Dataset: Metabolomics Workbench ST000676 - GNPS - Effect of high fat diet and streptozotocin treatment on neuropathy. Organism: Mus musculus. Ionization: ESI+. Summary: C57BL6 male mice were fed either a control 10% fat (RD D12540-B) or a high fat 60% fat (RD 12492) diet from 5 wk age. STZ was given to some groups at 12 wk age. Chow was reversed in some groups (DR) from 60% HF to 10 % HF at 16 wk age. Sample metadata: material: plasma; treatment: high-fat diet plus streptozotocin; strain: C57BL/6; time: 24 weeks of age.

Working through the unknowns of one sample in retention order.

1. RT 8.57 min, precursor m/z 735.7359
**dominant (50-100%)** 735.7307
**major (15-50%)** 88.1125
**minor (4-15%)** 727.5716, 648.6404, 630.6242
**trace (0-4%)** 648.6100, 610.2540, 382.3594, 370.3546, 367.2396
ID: By mass alone: 88.1125 C5H14N+.

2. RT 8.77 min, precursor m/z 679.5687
**dominant (50-100%)** 369.3513 [C27H45+]
**major (15-50%)** 679.5590 [C45H75O4+ precursor], 293.2132
**minor (4-15%)** 581.5391, 311.2201 [C18H31O4+]
**trace (0-4%)** 619.1874, 618.1716, 161.1345, 147.1159, 133.0841
ID: Ion formula probably C45H75O4+. Another ion of the same compound would help confirm this. (p = 0.81)

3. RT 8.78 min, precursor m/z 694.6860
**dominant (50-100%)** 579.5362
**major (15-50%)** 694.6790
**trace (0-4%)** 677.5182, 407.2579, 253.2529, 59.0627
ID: Reads as inorganic or metal-containing ion. (p = 0.80)

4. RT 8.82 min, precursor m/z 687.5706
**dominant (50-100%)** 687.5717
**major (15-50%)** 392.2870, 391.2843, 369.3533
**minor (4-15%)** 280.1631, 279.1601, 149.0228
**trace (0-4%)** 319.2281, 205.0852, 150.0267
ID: Ion formula probably C47H75O3+. This scan alone may not settle the call.

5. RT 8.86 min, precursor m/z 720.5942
**dominant (50-100%)** 369.3526 [C27H45+]
**major (15-50%)** 720.5944 [C45H79NNaO4+ precursor], 703.5661 [C45H76NaO4+ (loss of NH3)]
**minor (4-15%)** 335.2210, 317.2110 [C20H29O3+]
**trace (0-4%)** 685.5626, 579.5361, 243.2124, 161.1320, 147.1165
ID: Ion formula probably C45H79NNaO4+. Another ion of the same compound would help confirm this. (p = 0.87)

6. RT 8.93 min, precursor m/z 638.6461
**dominant (50-100%)** 638.6444 [C41H84NO3+ precursor], 620.6334 [C41H82NO2+ (loss of H2O)]
**major (15-50%)** 621.3126
**minor (4-15%)** 509.1852, 284.2951 [C18H38NO+]
**trace (0-4%)** 602.6260, 565.2576, 354.3760, 302.3040, 266.2819
ID: Likely the lipid Cer 41:0;O2 (C41H83NO3, [M+H]+). This scan alone may not settle the call. (p = 0.76)

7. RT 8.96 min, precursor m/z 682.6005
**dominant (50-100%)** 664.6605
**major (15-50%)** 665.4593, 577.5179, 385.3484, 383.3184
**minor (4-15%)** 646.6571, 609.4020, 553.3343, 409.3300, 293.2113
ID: Ion formula C41H80NO6+; adduct and structure open.

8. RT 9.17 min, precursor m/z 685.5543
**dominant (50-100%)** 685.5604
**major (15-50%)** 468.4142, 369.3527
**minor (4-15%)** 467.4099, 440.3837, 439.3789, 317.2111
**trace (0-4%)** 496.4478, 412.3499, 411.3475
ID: Formula candidates: C42H73N2O5+ (score 0.15, explains 88%).

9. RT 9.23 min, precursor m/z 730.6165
**dominant (50-100%)** 369.3527 [C27H45+]
**major (15-50%)** 730.6131 [C49H80NO3+ precursor], 695.5786 [C49H75O2+ (loss of H2O + NH3)]
**minor (4-15%)** 367.3376 [C27H43+]
**trace (0-4%)** 327.2335, 287.2720, 243.2126, 175.1477, 161.1309, 147.1157
ID: Likely the lipid CE 22:6;O (C49H76O3, [M+NH4]+). (p = 0.85)

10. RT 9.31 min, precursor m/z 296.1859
**dominant (50-100%)** 149.0230 [C8H5O3+]
**major (15-50%)** 279.1585 [C16H23O4+ (loss of NH3)], 205.0857
**trace (0-4%)** 121.0274
ID: [M+NH4]+ of C16H22O4; probably Dibutyl phthalate, CCCCOC(=O)c1ccccc1C(=O)OCCCC or a near isomer. Class: Benzene and substituted derivatives. (p = 0.90).
Chance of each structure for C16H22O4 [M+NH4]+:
- Dibutyl phthalate, CCCCOC(=O)c1ccccc1C(=O)OCCCC (45%)
- Diisobutyl phthalate, CC(C)COC(=O)c1ccccc1C(=O)OCC(C)C (3%)
- not listed (52%)

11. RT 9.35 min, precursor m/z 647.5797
**dominant (50-100%)** 647.5770 [C45H75O2+ precursor]
**major (15-50%)** 369.3533 [C27H45+]
**minor (4-15%)** 279.2329 [C18H31O2+]
**trace (0-4%)** 535.4448, 367.3373 [C27H43+], 359.3060, 359.2896, 347.1801, 291.2360, 203.1804 [C15H23+]
ID: Tentatively the lipid CE 18:3 (C45H74O2, [M+H]+). (p = 0.53)

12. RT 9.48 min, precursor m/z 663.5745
**dominant (50-100%)** 369.3527 [C27H45+]
**major (15-50%)** 663.5742 [C45H75O3+ precursor], 295.2277 [C18H31O3+]
**minor (4-15%)** 277.2167 [C18H29O2+]
**trace (0-4%)** 259.2428, 243.2113, 179.1427, 161.1321, 147.1166, 135.1166
ID: Likely formula C45H74O3 ([M+H]+, ion C45H75O3+). Class: Steroids and steroid derivatives. (p = 1.00).
Chance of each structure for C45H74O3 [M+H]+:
- CCCCCc1oc(CCCCCCC(=O)OC2CCC3(C)C(=CCC4C3CCC3(C)C(C(C)CCCC(C)C)CCC43)C2)c(C)c1C (14%)
- not listed (86%)

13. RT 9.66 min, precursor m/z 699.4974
**dominant (50-100%)** 699.4954 [C37H73NaO8P+ precursor]
**major (15-50%)** 639.1616, 601.5181 [C37H70NaO4+ (loss of H3PO4)], 579.5328 [C35H72NaO4+]
**trace (0-4%)** 664.6399, 657.1840, 657.1577, 638.1561, 595.1741, 522.1417
ID: Likely formula C37H73O8P ([M+Na]+, ion C37H73NaO8P+). Class: Glycerophospholipids. (p = 0.81)

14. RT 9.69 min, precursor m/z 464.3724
**dominant (50-100%)** 464.3755 [C28H50NO4+ precursor], 74.0972 [C4H12N+]
**minor (4-15%)** 447.1147, 431.0928, 423.3244, 343.0243, 88.1140
**trace (0-4%)** 341.0157, 301.2020, 207.0388
ID: Ion formula probably C28H50NO4+. Class: Steroids and steroid derivatives. This scan alone may not settle the call. (p = 0.73)

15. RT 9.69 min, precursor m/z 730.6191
**dominant (50-100%)** 730.6146 [C49H80NO3+ precursor], 369.3511 [C27H45+]
**minor (4-15%)** 367.3383
**trace (0-4%)** 385.3526, 345.2427, 327.2295, 287.2746, 259.2422, 161.1298, 147.1168
ID: Likely the lipid CE 22:6;O (C49H76O3, [M+NH4]+). (p = 0.83)

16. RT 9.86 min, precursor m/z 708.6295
**dominant (50-100%)** 708.6301 [C47H82NO3+ precursor], 369.3521 [C27H45+]
**minor (4-15%)** 673.5878 [C47H77O2+ (loss of H2O + NH3)], 371.3566, 370.3546
**trace (0-4%)** 387.3577, 287.2725, 243.2092 [C18H27+], 161.1318, 81.0705
ID: [M+NH4]+ of C47H78O3; a weak lead is CCCc1oc(CCCCCCCCCCC(=O)OC2CCC3(C)C(=CCC4C3CCC3(C)C(C(C)CCCC(C)C)CCC43)C2)c(C)c1C or something close to it. Class: Steroids and steroid derivatives. (p = 0.52)

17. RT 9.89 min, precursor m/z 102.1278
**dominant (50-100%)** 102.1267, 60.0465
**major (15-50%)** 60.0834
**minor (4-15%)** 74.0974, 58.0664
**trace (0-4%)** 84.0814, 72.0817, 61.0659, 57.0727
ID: Ion formula probably C6H16N+. Much of the strong signal is not assigned to this ion.

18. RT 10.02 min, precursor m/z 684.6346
**dominant (50-100%)** 369.3535 [C27H45+]
**major (15-50%)** 649.5902 [C45H77O2+ (loss of H2O + NH3)], 428.3669 [C29H48O2+•]
**minor (4-15%)** 667.6878, 467.4060, 439.3813
**trace (0-4%)** 667.5929, 414.3322, 313.2771, 81.0708
ID: Likely formula C45H78O3 ([M+NH4]+, ion C45H82NO3+). This scan alone may not settle the call. (p = 0.72)

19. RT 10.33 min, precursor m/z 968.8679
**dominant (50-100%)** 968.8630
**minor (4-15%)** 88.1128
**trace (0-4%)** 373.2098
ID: Ion formula probably C62H114NO6+. This scan alone may not settle the call. (p = 0.72)

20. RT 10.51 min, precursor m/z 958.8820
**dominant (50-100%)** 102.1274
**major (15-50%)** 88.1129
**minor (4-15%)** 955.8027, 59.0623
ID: Ion formula probably C61H116NO6+. (p = 0.59)

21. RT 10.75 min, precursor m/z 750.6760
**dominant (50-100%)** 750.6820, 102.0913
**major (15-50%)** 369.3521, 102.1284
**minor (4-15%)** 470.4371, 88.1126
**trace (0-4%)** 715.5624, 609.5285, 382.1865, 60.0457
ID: Formula candidates: C50H88NO3+ (score 0.52, explains 65%). Under C50H88NO3+: main product ions: 470.4371 C32H56NO+, 369.3521 C27H45+.

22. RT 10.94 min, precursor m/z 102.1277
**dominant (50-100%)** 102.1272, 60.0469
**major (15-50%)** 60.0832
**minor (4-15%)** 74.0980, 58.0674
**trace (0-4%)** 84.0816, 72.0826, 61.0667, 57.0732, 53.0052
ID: Ion formula probably C6H16N+. May be an in-source fragment. Much of the strong signal is not assigned to this ion.

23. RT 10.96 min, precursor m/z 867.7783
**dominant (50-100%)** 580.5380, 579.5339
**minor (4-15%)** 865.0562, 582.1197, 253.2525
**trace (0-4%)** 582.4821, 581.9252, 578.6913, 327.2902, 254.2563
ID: Ion formula C55H104NaO5+; adduct and structure open. Another ion of the same compound would help confirm this.

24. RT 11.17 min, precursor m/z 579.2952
**dominant (50-100%)** 301.1409 [C16H22NaO4+]
**major (15-50%)** 579.2875 [C32H44NaO8+ precursor]
ID: Ion formula C32H44NaO8+; adduct and structure open. This scan alone may not settle the call. (p = 0.97)

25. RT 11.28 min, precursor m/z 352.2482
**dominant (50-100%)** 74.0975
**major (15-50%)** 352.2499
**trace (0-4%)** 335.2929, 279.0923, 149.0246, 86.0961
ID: Ion formula C20H34NO4+; adduct and structure open. This scan alone may not settle the call.

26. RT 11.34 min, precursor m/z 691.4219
**dominant (50-100%)** 413.2671, 370.3557
**major (15-50%)** 691.4210 [C40H60NaO8+ precursor], 369.3512, 301.1404 [C16H22NaO4+]
**trace (0-4%)** 674.5923, 369.1799, 161.1304, 147.1172
ID: Ion formula probably C40H60NaO8+. (p = 0.65).
Chance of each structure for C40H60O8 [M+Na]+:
- CCC(C)C(=O)c1c(O)c(CC=C(C)C)c(O)c(C(CCCCC(C)C)c2c(O)c(CC=C(C)C)c(O)c(C(O)C(C)CC)c2O)c1O (in silico) (19%)
- not listed (81%)

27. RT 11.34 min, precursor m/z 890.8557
**dominant (50-100%)** 890.8544 [C57H112NO5+ precursor], 593.5865 [C39H77O3+]
**major (15-50%)** 617.5903, 591.5701 [C39H75O3+], 589.5538 [C39H73O3+]
**minor (4-15%)** 873.8354, 603.5365, 575.4944
**trace (0-4%)** 619.6036, 575.5226
ID: Ion formula probably C57H112NO5+.

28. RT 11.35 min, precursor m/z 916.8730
**dominant (50-100%)** 916.8671 [C59H114NO5+ precursor]
**major (15-50%)** 899.8404 [C59H111O5+ (loss of NH3)], 619.6028 [C41H79O3+], 617.5850 [C41H77O3+]
**minor (4-15%)** 643.6001 [C43H79O3+], 621.6202 [C41H81O3+], 615.5700 [C41H75O3+], 601.5241, 593.5861 [C39H77O3+]
**trace (0-4%)** 603.5367 [C39H71O4+]
ID: Ion formula probably C59H114NO5+.

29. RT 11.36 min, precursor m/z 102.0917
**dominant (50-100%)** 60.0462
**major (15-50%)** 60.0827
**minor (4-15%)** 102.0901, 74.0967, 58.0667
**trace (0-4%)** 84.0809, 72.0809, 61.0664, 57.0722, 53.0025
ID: Ion formula probably C5H12NO+. Much of the strong signal is not assigned to this ion.

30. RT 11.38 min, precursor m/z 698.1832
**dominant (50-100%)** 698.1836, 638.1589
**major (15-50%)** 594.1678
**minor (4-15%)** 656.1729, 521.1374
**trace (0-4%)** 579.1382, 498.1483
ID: Neutral losses: C2H2O to 656.1729, C2H4O2 to 638.1589.

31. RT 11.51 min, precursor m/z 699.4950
**dominant (50-100%)** 699.4927 [C37H73NaO8P+ precursor]
**major (15-50%)** 639.1615, 601.5158 [C37H70NaO4+ (loss of H3PO4)]
**minor (4-15%)** 579.5338 [C35H72NaO4+]
**trace (0-4%)** 657.1738, 638.1613, 595.1693, 522.1394, 447.2444, 120.9661
ID: Ion formula probably C37H73NaO8P+. Class: Glycerophospholipids. (p = 0.81)

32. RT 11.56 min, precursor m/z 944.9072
**dominant (50-100%)** 944.8946 [C61H118NO5+ precursor], 647.6334 [C43H83O3+]
**major (15-50%)** 645.6154 [C43H81O3+]
**minor (4-15%)** 927.8741 [C61H115O5+ (loss of NH3)], 671.6317 [C45H83O3+], 643.6052 [C43H79O3+], 617.5854 [C41H77O3+], 603.5351 [C39H71O4+]
**trace (0-4%)** 629.5507, 619.6013 [C41H79O3+]
ID: Ion formula probably C61H118NO5+.

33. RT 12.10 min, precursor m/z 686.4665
**dominant (50-100%)** 391.2833 [C24H39O4+]
**major (15-50%)** 279.1591 [C16H23O4+], 149.0223 [C8H5O3+]
**minor (4-15%)** 205.0852 [C12H13O3+], 167.0326
**trace (0-4%)** 408.3082, 261.1497, 113.1320
ID: Ion formula probably C40H64NO8+. Another ion of the same compound would help confirm this. (p = 0.58)

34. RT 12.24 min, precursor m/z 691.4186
**dominant (50-100%)** 413.2665
**major (15-50%)** 691.4188 [C40H60NaO8+ precursor], 301.1408 [C16H22NaO4+]
**minor (4-15%)** 370.3536, 369.3514 [C27H45+]
ID: Ion formula probably C40H60NaO8+. (p = 0.68)

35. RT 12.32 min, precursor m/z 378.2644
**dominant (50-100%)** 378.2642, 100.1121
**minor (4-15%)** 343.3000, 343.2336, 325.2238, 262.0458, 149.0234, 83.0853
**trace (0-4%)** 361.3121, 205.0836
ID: Formula candidates: C22H36NO4+ (score 0.62, explains 48%). Under C22H36NO4+: main product ions: 149.0234 C8H5O3+, 83.0853 C6H11+.
